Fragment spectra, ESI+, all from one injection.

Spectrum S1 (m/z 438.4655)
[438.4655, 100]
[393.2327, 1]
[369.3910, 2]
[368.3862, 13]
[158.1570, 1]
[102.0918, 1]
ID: Formula candidates: C29H60NO+ 0.68. The first would be C29H59NO as [M+H]+. Under C29H60NO+: fragments: 368.3862 C24H50NO+, 102.0918 C5H12NO+. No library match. Observed at 0.5 min.

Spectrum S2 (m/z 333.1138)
[333.1146, 100] <C12H22NaO9+ precursor>
[287.1059, 5]
[275.1100, 36] <C10H20NaO7+ (C2H2O2 lost)>
ID: Tentative composition C12H22NaO9+. Observed at 1.9 min.

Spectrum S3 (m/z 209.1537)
[209.1517, 29] <C13H21O2+ precursor>
[168.1466, 20]
[167.1429, 100] <C11H19O+ (C2H2O lost)>
[151.1115, 62] <C10H15O+ (C3H6O lost)>
[133.1011, 24] <C10H13+ (C3H8O2 lost)>
[125.0963, 20] <C8H13O+ (C5H8O lost)>
[121.1023, 19]
[111.0824, 17]
[109.1027, 18]
[107.0874, 24]
ID: C13H21O2+; most likely C13H20O2 as [M+H]+. No structure assigned. Observed at 2.3 min.

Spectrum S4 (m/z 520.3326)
[504.3117, 11]
[503.3031, 43] <C22H47O12+ (NH3 lost)>
[221.1357, 13]
[207.0641, 15] <C11H11O4+>
[204.0636, 36]
[197.1171, 14] <C11H17O3+>
[177.1116, 61] <C8H17O4+>
[177.0539, 14] <C10H9O3+>
[134.0921, 11]
[133.0865, 100] <C6H13O3+>
ID: [M+NH4]+ of C22H46O12, probably undecaethylene glycol, OCCOCCOCCOCCOCCOCCOCCOCCOCCOCCOCCO. Observed at 2.6 min.
Possible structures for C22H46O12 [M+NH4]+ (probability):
undecaethylene glycol, OCCOCCOCCOCCOCCOCCOCCOCCOCCOCCOCCO: 0.74
other: 0.26

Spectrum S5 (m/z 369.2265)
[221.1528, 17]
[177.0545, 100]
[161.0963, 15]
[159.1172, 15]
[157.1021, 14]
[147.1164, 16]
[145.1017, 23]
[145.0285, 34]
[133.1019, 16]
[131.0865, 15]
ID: Formula candidates: C20H33O6+ 0.71. Under C20H33O6+: fragments: 221.1528 C14H21O2+, 177.0545 C10H9O3+, 161.0963 C11H13O+, 159.1172 C12H15+, 147.1164 C11H15+, 145.1017 C11H13+, 145.0285 C9H5O2+, 133.1019 C10H13+, 131.0865 C10H11+. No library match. Observed at 2.7 min.

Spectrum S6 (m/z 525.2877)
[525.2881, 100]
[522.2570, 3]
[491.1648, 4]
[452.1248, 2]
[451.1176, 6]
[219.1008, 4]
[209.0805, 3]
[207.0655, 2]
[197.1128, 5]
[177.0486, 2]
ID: Tentative composition C22H46NaO12+. This ion alone may not settle the call. Observed at 2.7 min.

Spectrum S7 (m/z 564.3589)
[564.3569, 13] <C24H54NO13+ precursor>
[548.3345, 11]
[547.3301, 23] <C24H51O13+ (NH3 lost)>
[373.1011, 21]
[345.1090, 11]
[221.1368, 18] <C10H21O5+>
[178.1122, 13]
[177.1119, 55] <C8H17O4+>
[133.0866, 100] <C6H13O3+>
[131.0692, 13] <C6H11O3+>
ID: [M+NH4]+ of C24H50O13, probably dodecaethylene glycol, OCCOCCOCCOCCOCCOCCOCCOCCOCCOCCOCCOCCO. Likely class: Organooxygen compounds. Observed at 2.7 min.
Possible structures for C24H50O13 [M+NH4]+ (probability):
dodecaethylene glycol, OCCOCCOCCOCCOCCOCCOCCOCCOCCOCCOCCOCCO: 0.77
other: 0.23

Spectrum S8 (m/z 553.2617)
[553.2609, 100] <C26H42NaO11+ precursor>
[399.1179, 7]
[391.2096, 5] <C20H32NaO6+>
[377.2257, 6]
[376.2165, 11]
[375.2116, 55] <C20H32NaO5+>
[374.1977, 15]
[373.1972, 45] <C20H30NaO5+>
[229.1802, 4] <C13H25O3+>
[140.0702, 3]
ID: Tentative composition C26H42NaO11+. Observed at 3.0 min.

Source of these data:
Source: Capsicum annuum
Instrument: maXis
Material: leaf
Method: maXis QTOF, C18, positive mode
Project: 3D Nightshade MaXis
Keywords: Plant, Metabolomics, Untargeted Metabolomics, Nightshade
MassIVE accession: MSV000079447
